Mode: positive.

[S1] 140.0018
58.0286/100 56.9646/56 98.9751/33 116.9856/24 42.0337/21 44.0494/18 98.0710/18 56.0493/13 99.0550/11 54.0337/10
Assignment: Small ions: 58.0286 C2H4NO+, 44.0494 C2H6N+, 42.0337 C2H4N+. Formula: undetermined. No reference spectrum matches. The spectrum may be mixed. Retention time: 15.2 min. CE 35.

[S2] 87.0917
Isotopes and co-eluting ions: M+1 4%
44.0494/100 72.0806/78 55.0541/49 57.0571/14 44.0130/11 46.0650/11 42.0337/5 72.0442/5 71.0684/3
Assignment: Composition C4H11N2+; not identified further. Retention time: 15.2 min. CE 35.

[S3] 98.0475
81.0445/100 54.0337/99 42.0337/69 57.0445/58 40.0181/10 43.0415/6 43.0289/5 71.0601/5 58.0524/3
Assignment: Small ions: 81.0445 C4H5N2+, 57.0445 C2H5N2+, 54.0337 C3H4N+, 42.0337 C2H4N+, 40.0181 C2H2N+. Formula: undetermined. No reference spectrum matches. The spectrum may be mixed. Retention time: 15.2 min. CE 35.

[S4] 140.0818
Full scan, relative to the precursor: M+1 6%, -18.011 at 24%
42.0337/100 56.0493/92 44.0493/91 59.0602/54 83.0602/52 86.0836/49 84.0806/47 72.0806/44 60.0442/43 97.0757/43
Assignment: Ion formula probably C6H10N3O+. Retention time: 15.2 min. CE 35.
Assigned peaks: 42.0337 C2H4N+ loss of C4H6N2O; 44.0493 C2H6N+ loss of C4H4N2O; 56.0493 C3H6N+ loss of C3H4N2O; 59.0602 C2H7N2+ loss of C4H3NO; 60.0442 C2H6NO+ loss of C4H4N2; 72.0806 C4H10N+ loss of C2N2O; 83.0602 C4H7N2+ loss of C2H3NO; 84.0806 C5H10N+ loss of CN2O; 97.0757 C5H9N2+ loss of HNCO

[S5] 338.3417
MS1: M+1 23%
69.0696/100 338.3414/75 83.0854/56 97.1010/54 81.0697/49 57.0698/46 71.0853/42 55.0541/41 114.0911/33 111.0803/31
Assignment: Likely the lipid FA 22:1 amide (C22H43NO, [M+H]+). Retention time: 15.2 min. CE 35.
Assigned peaks: 55.0541 C4H7+; 57.0698 C4H9+; 69.0696 C5H9+; 71.0853 C5H11+; 81.0697 C6H9+; 83.0854 C6H11+; 97.1010 C7H13+; 111.0803 C7H11O+; 114.0911 C6H12NO+; 338.3414 C22H44NO+ (precursor)

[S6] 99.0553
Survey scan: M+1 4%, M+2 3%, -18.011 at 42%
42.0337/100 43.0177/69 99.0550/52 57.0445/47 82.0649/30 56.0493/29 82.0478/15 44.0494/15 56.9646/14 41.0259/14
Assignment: C4H7N2O+; most likely C4H6N2O as [M+H]+. No structure assigned. Retention time: 15.2 min. CE 35.
Assigned peaks: 42.0337 C2H4N+ loss of C2H3NO; 43.0177 C2H3O+ loss of C2H4N2; 44.0494 C2H6N+ loss of C2HNO; 56.0493 C3H6N+ loss of HNCO; 57.0445 C2H5N2+ loss of C2H2O; 99.0550 C4H7N2O+ (precursor)

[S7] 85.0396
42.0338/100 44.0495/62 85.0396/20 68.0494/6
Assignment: C3H5N2O+; most likely C3H4N2O as [M+H]+. No structure assigned. The spectrum may be mixed. Retention time: 15.1 min. CE 35.
Assigned peaks: 42.0338 C2H4N+ loss of HNCO; 85.0396 C3H5N2O+ (precursor)
Structure candidates for C3H4N2O [M+H]+, most likely first: 2-methyl-1,3,4-oxadiazole, Cc1nnco1 (10%); not listed (90%)

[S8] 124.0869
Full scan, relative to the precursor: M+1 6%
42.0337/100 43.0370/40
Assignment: C6H10N3+; most likely C6H9N3 as [M+H]+. No structure assigned. Retention time: 15.2 min. CE 35.
Assigned peaks: 42.0337 C2H4N+ loss of C4H6N2
Structure candidates for C6H9N3 [M+H]+, most likely first: benzene-1,3,5-triamine, Nc1cc(N)cc(N)c1 (10%); not listed (90%)

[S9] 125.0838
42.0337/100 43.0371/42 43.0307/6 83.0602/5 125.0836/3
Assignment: Small ions: 83.0602 C4H7N2+, 42.0337 C2H4N+. Formula: undetermined. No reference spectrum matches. The spectrum may be mixed. Retention time: 15.3 min. CE 35.

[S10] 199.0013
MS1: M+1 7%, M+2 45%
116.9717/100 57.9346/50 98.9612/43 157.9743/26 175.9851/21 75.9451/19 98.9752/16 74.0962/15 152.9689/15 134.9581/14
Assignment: Reads as inorganic or metal-containing ion. Retention time: 15.3 min. CE 35.

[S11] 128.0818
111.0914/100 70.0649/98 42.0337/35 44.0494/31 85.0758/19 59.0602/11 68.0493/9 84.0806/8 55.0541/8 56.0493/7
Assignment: Ion formula probably C5H10N3O+. The spectrum may be mixed. Retention time: 15.2 min. CE 35.
Assigned peaks: 42.0337 C2H4N+ loss of C3H6N2O; 44.0494 C2H6N+ loss of C3H4N2O; 55.0541 C4H7+ loss of CH3N3O; 56.0493 C3H6N+ loss of C2H4N2O; 59.0602 C2H7N2+ loss of C3H3NO; 68.0493 C4H6N+ loss of CH4N2O; 70.0649 C4H8N+ loss of CH2N2O; 85.0758 C4H9N2+ loss of HNCO

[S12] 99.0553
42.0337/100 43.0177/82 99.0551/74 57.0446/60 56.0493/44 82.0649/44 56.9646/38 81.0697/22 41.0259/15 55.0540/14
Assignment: C4H7N2O+; most likely C4H6N2O as [M+H]+. No structure assigned. The spectrum may be mixed. Retention time: 15.3 min. CE 35.
Assigned peaks: 42.0337 C2H4N+ loss of C2H3NO; 43.0177 C2H3O+ loss of C2H4N2; 56.0493 C3H6N+ loss of HNCO; 57.0446 C2H5N2+ loss of C2H2O; 99.0551 C4H7N2O+ (precursor)

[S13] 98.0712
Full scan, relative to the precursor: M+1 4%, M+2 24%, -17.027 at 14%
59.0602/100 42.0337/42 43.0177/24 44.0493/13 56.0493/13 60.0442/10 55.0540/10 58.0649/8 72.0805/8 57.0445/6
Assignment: Ion formula probably C4H8N3+. Retention time: 15.2 min. CE 35.
Assigned peaks: 42.0337 C2H4N+ loss of C2H4N2; 44.0493 C2H6N+ loss of C2H2N2; 56.0493 C3H6N+ loss of CH2N2; 57.0445 C2H5N2+ loss of C2H3N; 58.0649 C3H8N+ loss of CN2; 59.0602 C2H7N2+ loss of C2HN

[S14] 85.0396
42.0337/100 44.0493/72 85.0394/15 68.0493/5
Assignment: C3H5N2O+; most likely C3H4N2O as [M+H]+. No structure assigned. The spectrum may be mixed. Retention time: 15.2 min. CE 35.
Assigned peaks: 42.0337 C2H4N+ loss of HNCO; 85.0394 C3H5N2O+ (precursor)
Structure candidates for C3H4N2O [M+H]+, most likely first: 2-methyl-1,3,4-oxadiazole, Cc1nnco1 (10%); not listed (90%)

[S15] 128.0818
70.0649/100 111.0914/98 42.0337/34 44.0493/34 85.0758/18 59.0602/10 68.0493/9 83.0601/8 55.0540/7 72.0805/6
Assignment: Ion formula probably C5H10N3O+. The spectrum may be mixed. Retention time: 15.3 min. CE 35.
Assigned peaks: 42.0337 C2H4N+ loss of C3H6N2O; 44.0493 C2H6N+ loss of C3H4N2O; 55.0540 C4H7+ loss of CH3N3O; 59.0602 C2H7N2+ loss of C3H3NO; 68.0493 C4H6N+ loss of CH4N2O; 70.0649 C4H8N+ loss of CH2N2O; 72.0805 C4H10N+ loss of CN2O; 83.0601 C4H7N2+ loss of CH3NO; 85.0758 C4H9N2+ loss of HNCO

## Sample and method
Organism: Homo sapiens
MS platform: Thermo Orbitrap Fusion Lumos Tribrid
Sample: treatment: untreated control; health: leukemia, short-term responder to CD19 CAR T therapy; material: CAR-T cells; method: HILIC positive mode; outcome: Short term responders
Data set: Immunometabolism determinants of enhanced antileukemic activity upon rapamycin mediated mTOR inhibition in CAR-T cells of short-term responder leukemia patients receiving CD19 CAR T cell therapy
